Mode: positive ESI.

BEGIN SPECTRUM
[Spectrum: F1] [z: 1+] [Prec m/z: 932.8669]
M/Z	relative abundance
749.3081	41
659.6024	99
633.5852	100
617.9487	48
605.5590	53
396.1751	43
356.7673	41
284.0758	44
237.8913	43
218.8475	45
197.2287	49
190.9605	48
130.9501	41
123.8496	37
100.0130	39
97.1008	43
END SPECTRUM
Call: Tentative composition C59H114NO6+. Elutes at 1743 s.

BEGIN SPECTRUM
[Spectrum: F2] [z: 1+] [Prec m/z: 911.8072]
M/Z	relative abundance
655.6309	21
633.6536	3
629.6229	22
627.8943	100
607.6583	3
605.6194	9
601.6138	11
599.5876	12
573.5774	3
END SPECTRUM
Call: The ion is C57H108NaO6+. This scan alone may not settle the call. Elutes at 1747 s.

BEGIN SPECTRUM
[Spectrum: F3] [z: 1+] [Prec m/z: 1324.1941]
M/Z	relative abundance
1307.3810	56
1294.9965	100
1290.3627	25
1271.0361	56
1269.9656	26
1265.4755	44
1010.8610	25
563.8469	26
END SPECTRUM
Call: The ion is C90H156NaO4+. This ion alone may not settle the call. Some main peaks are unassigned, so the spectrum may be mixed. Elutes at 1747 s.

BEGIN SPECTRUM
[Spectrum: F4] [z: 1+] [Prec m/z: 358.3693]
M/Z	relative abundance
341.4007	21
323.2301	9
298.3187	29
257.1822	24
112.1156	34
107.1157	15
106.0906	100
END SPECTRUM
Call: Tentative composition C22H48NO2+. Elutes at 1748 s.

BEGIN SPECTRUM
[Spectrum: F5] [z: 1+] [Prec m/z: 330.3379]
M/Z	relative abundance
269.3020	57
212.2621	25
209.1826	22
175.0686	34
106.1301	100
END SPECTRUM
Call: The ion is C20H44NO2+. Some main peaks are unassigned, so the spectrum may be mixed. Elutes at 1752 s.

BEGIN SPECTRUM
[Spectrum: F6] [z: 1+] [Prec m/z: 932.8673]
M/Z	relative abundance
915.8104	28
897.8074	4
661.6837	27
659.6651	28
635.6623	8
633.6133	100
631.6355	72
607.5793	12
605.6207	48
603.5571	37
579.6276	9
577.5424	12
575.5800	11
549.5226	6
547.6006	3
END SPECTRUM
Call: Tentative composition C59H114NO6+. Elutes at 1752 s.

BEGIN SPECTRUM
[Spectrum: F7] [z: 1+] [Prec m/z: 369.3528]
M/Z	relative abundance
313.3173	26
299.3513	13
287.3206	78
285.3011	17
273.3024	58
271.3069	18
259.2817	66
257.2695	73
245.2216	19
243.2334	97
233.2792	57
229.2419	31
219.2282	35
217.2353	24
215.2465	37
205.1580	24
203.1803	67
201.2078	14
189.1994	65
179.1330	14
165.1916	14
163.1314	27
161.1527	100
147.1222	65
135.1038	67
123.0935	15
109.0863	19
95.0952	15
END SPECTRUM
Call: The ion is C27H45+. This scan alone may not settle the call. Some main peaks are unassigned, so the spectrum may be mixed. Elutes at 1754 s.

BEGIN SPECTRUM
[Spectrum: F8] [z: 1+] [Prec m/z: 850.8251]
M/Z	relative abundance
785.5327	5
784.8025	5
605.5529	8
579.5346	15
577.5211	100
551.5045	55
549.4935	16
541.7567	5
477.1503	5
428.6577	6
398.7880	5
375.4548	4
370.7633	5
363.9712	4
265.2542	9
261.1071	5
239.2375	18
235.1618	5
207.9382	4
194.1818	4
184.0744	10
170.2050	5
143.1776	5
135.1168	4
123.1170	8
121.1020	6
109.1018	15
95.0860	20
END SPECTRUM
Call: Tentative composition C54H108NO5+. This scan alone may not settle the call. Elutes at 1755 s.

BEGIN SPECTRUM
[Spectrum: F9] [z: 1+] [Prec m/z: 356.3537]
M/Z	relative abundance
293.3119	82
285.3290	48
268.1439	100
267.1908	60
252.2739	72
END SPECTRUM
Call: The ion is C22H46NO2+. Some main peaks are unassigned, so the spectrum may be mixed. Elutes at 1756 s.

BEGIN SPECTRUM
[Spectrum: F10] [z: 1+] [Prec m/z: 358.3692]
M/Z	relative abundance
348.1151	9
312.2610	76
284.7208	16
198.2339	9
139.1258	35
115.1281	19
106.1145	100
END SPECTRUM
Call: Tentative composition C22H48NO2+. Some main peaks are unassigned, so the spectrum may be mixed. Elutes at 1757 s.

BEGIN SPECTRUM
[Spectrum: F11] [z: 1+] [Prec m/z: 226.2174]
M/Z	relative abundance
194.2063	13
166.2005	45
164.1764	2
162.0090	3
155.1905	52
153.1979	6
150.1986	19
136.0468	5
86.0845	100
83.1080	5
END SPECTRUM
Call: Tentative composition C14H28NO+. This scan alone may not settle the call. Some main peaks are unassigned, so the spectrum may be mixed. Elutes at 1759 s.

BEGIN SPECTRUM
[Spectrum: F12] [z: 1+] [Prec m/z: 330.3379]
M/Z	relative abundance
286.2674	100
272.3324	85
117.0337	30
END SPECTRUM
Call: Tentative composition C20H44NO2+. Elutes at 1761 s.

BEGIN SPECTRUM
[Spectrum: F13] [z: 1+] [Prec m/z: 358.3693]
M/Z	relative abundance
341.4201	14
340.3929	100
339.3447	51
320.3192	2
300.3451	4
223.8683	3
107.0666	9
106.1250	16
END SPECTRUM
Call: Tentative composition C22H48NO2+. Elutes at 1766 s.

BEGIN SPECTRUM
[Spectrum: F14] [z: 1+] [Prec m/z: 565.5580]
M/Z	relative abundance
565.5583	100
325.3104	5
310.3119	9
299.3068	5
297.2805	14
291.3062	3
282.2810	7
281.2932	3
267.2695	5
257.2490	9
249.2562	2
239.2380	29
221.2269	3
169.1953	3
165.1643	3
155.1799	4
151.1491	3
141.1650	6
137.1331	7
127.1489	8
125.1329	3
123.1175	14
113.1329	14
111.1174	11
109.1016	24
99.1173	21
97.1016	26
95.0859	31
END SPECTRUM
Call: Ranked ion formulas (unconfirmed): C37H73O3+ 0.85. The first would be C37H72O3 as [M+H]+. If C37H73O3+: peaks explained: 325.3104 C21H41O2+, 297.2805 C19H37O2+, 291.3062 C21H39+, 267.2695 C18H35O+, 257.2490 C16H33O2+, 239.2380 C16H31O+, 221.2269 C16H29+, 169.1953 C12H25+, 165.1643 C12H21+, 155.1799 C11H23+, 151.1491 C11H19+, 141.1650 C10H21+, 137.1331 C10H17+, 127.1489 C9H19+, 125.1329 C9H17+, 123.1175 C9H15+, 113.1329 C8H17+, 111.1174 C8H15+, 109.1016 C8H13+, 99.1173 C7H15+, 97.1016 C7H13+, 95.0859 C7H11+. Elutes at 1767 s.

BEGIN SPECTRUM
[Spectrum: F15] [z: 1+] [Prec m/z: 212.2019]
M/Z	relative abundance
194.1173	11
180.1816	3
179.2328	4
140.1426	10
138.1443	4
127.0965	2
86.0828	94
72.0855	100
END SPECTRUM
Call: Tentative composition C13H26NO+. This scan alone may not settle the call. Some main peaks are unassigned, so the spectrum may be mixed. Elutes at 1769 s.

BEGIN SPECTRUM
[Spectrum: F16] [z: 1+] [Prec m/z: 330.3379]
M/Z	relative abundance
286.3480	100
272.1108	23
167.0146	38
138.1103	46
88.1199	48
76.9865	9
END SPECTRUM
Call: Tentative composition C20H44NO2+. Some main peaks are unassigned, so the spectrum may be mixed. Elutes at 1769 s.

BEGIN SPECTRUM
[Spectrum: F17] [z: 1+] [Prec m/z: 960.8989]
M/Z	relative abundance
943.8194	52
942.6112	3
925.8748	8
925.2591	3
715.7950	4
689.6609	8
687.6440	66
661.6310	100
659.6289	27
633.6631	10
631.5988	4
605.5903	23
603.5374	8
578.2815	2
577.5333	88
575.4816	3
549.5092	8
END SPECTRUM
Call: The ion is C61H118NO6+. This scan alone may not settle the call. Elutes at 1770 s.

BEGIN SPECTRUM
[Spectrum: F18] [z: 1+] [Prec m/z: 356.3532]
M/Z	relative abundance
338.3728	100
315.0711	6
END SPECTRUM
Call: The ion is C22H46NO2+. Some main peaks are unassigned, so the spectrum may be mixed. Elutes at 1774 s.

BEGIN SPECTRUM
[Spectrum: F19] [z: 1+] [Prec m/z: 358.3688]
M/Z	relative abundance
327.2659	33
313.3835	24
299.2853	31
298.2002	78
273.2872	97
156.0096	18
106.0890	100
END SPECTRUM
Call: Tentative composition C22H48NO2+. Elutes at 1774 s.

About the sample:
Sample origin: Homo sapiens
MS platform: LTQ Orbitrap Velos
Time: 48 h
Strain: HEK293T
Treatment: viral protein orf9c plasmid
Material: cells
Study: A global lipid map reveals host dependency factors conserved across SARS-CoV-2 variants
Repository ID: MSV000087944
